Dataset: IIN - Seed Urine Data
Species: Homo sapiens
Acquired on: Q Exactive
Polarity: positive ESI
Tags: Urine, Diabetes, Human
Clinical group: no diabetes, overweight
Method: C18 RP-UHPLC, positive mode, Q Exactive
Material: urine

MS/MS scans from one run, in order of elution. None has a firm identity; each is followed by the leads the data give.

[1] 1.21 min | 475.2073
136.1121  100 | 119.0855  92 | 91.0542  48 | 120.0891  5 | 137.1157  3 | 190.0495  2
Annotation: Tentative formulas, best first: C24H31N2O8+ 0.66. Assuming C24H31N2O8+: fragments: 136.1121 C9H14N+, 119.0855 C9H11+, 91.0542 C7H7+.

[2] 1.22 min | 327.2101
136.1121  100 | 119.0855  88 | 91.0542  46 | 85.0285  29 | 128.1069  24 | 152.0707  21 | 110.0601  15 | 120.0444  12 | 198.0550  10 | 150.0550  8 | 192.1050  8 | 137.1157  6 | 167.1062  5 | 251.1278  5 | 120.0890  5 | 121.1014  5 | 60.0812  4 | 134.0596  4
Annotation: Tentative formulas, best first: C17H31N2O2S+ 0.30. By mass alone: 152.0707 C8H10NO2+, 136.1121 C9H14N+, 128.1069 C7H14NO+, 119.0855 C9H11+, 110.0601 C6H8NO+, 91.0542 C7H7+, 85.0285 C4H5O2+.

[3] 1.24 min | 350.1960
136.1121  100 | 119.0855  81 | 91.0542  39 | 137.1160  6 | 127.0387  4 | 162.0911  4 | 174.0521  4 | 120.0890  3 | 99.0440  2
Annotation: Tentative formulas, best first: C19H28NO5+ 0.86. Assuming C19H28NO5+: fragment formulas: 136.1121 C9H14N+, 119.0855 C9H11+, 91.0542 C7H7+.

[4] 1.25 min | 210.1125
210.1125  100 "C11H16NO3+ precursor" | 96.0444  44 "C5H6NO+ (C6H10O2 lost)" | 70.0654  9 "C4H8N+ (C7H8O3 lost)" | 168.9462  7 | 69.0702  5 "C5H9+ (C6H7NO3 lost)" | 86.0601  4 "C4H8NO+ (C7H8O2 lost)" | 73.0286  4 "C3H5O2+ (C8H11NO lost)" | 73.0650  3 "C4H9O+ (C7H7NO2 lost)" | 150.9357  3 | 114.0549  2 "C5H8NO2+ (C6H8O lost)" | 98.0600  2 | 122.0599  2 | 97.0647  1 | 164.0821  1 | 97.0479  1
Annotation: Ion formula probably C11H16NO3+.
Chance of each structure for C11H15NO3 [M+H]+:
- 6-(4-oxo-1-pyridinyl)hexanoic acid, O=C(O)CCCCCn1ccc(=O)cc1, p=0.11
- 6-pyridin-3-yloxyhexanoic acid, O=C(O)CCCCCOc1cccnc1, p=0.05
- other, p=0.84

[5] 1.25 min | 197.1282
134.0964  100 "C9H12N+ (CH5NO2 lost)" | 197.1284  56 "C10H17N2O2+ precursor" | 84.0809  28 "C5H10N+ (C5H7NO2 lost)" | 140.0705  23 "C7H10NO2+ (C3H7N lost)" | 70.0654  16 "C4H8N+ (C6H9NO2 lost)" | 152.0818  15 | 130.0863  13 "C6H12NO2+ (C4H5N lost)" | 151.0753  8 "C9H11O2+ (CH6N2 lost)" | 137.0596  8 "C8H9O2+ (C2H8N2 lost)" | 169.1335  8 "C9H17N2O+ (CO lost)" | 61.0401  7 | 151.0867  7 "C8H11N2O+ (C2H6O lost)" | 137.0709  6 "C7H9N2O+ (C3H8O lost)" | 152.1072  6 "C9H14NO+ (CH3NO lost)" | 86.0963  5 "C5H12N+ (C5H5NO2 lost)" | 180.1015  5 "C10H14NO2+ (NH3 lost)" | 84.0446  5 "C4H6NO+ (C6H11NO lost)" | 121.0287  5
Annotation: Ion formula probably C10H17N2O2+.
Chance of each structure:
- alpha-Amino-1H-pyrrole-1-hexanoic acid, NC(CCCCn1cccc1)C(=O)O as [M+H]+, p=0.42
- Amyclenomycin, NC1C=CC(CCC(N)C(=O)O)C=C1 as [M+H]+, p=0.05
- N-Methylphenylalanine, CNC(Cc1ccccc1)C(=O)O as [M+NH4]+, p=0.03
- other, p=0.50

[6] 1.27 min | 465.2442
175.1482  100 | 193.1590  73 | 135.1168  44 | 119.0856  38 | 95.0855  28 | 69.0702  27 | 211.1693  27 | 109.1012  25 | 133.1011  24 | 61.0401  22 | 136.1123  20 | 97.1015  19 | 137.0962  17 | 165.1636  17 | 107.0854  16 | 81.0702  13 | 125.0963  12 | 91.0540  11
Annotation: Tentative formulas, best first: C20H37N2O10+ 0.33; C21H41N2O5S2+ 0.09. By mass alone: 165.1636 C12H21+, 137.0962 C9H13O+, 136.1123 C9H14N+, 135.1168 C10H15+, 133.1011 C10H13+, 125.0963 C8H13O+, 119.0856 C9H11+, 109.1012 C8H13+, 107.0854 C8H11+, 97.1015 C7H13+, 95.0855 C7H11+, 91.0540 C7H7+, 81.0702 C6H9+, 69.0702 C5H9+.

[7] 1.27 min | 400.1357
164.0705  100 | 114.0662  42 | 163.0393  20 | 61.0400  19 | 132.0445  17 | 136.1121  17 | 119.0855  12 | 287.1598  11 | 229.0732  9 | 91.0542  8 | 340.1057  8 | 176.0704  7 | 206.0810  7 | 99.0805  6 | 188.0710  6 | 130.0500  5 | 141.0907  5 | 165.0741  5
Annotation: By mass alone: 136.1121 C9H14N+, 130.0500 C5H8NO3+, 119.0855 C9H11+, 114.0662 C4H8N3O+, 99.0805 C6H11O+, 91.0542 C7H7+.

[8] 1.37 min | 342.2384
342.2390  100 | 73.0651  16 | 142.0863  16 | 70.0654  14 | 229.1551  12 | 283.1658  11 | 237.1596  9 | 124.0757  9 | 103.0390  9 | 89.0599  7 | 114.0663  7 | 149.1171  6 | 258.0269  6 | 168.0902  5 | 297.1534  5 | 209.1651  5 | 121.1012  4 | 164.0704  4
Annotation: Tentative formulas, best first: C17H32N3O4+ 0.39. Mass differences fit C3H9N to 283.1658. By mass alone: 149.1171 C7H17O3+, 142.0863 C7H12NO2+, 124.0757 C7H10NO+, 121.1012 C9H13+, 114.0663 C4H8N3O+, 103.0390 C4H7O3+, 89.0599 C4H9O2+, 73.0651 C4H9O+, 70.0654 C4H8N+.

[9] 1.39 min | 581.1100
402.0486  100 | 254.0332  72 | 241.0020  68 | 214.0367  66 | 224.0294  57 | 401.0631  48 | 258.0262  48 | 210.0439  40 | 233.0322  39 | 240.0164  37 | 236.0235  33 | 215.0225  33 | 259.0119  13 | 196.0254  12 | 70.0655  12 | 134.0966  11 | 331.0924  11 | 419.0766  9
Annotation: By mass alone: 134.0966 C9H12N+, 70.0655 C4H8N+.

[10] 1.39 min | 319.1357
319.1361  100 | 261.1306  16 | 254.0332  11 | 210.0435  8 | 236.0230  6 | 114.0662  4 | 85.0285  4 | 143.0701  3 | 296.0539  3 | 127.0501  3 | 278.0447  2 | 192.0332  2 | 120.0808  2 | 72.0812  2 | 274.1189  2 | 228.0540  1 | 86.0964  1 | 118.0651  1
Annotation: Reads as calcium adduct ion (CaC12H27N2O3S+).

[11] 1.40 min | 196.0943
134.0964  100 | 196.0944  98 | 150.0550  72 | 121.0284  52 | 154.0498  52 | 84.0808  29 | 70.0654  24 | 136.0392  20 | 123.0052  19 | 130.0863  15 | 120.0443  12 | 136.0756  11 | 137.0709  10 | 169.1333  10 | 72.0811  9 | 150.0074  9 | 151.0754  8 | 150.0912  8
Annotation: Composition C8H15NNaO3+; not identified further. This ion alone may not settle the call.

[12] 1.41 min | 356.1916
164.0706  100 "C9H10NO2+ (C5H20O7 lost)" | 114.0662  89 | 132.0444  18 | 181.0837  17 | 103.0389  13 "C4H7O3+" | 229.0736  10 | 146.0600  10 | 188.0705  9 "C11H10NO2+ (C3H20O7 lost)" | 176.0704  9 "C10H10NO2+ (C4H20O7 lost)" | 141.0184  7 "C6H5O4+" | 265.1284  6 "C11H21O7+ (C3H9NO2 lost)" | 260.0911  6 | 340.1041  5 | 206.0807  5 | 85.0287  5 "C4H5O2+" | 322.0906  5 | 304.0807  5 | 175.0872  4
Annotation: Ion formula probably C14H30NO9+. This scan alone may not settle the call.

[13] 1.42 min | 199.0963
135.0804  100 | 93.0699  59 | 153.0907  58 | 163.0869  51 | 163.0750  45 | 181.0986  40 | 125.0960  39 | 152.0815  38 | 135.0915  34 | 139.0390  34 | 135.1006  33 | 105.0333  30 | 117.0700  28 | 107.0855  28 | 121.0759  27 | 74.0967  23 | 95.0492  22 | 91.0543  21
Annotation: Mass differences fit 2 H2O to 163.0750, CH2O2 to 153.0907, CH2O2 + H2O to 135.0804, C2H2O3 to 125.0960. By mass alone: 152.0815 C7H10N3O+, 139.0390 C7H7O3+, 135.0915 C8H11N2+, 135.0804 C9H11O+, 125.0960 C8H13O+, 121.0759 C7H9N2+, 107.0855 C8H11+, 95.0492 C6H7O+, 93.0699 C7H9+, 91.0543 C7H7+.

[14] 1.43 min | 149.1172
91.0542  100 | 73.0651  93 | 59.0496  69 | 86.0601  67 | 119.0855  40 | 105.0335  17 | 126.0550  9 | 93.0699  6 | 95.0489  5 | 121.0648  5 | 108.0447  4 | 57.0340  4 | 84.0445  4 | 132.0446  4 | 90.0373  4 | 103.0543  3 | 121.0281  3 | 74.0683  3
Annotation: C7H17O3+; most likely C7H16O3 as [M+H]+. No structure assigned. Some main peaks are unassigned, so the spectrum may be mixed.

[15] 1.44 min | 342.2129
103.0390  100 "C4H7O3+" | 70.0654  85 | 142.0864  79 | 283.1644  66 | 297.1548  58 "C12H25O8+ (C2H7N lost)" | 229.1548  55 | 124.0756  54 | 89.0597  54 "C4H9O2+" | 237.1600  51 | 133.0858  43 "C6H13O3+" | 209.1646  43 | 73.0650  41 "C4H9O+" | 168.0899  26 | 119.0856  23 "C9H11+" | 258.0251  23 | 136.1121  23 | 131.0702  22 "C6H11O3+" | 214.0366  22
Annotation: Ion formula probably C14H32NO8+. This scan alone may not settle the call.
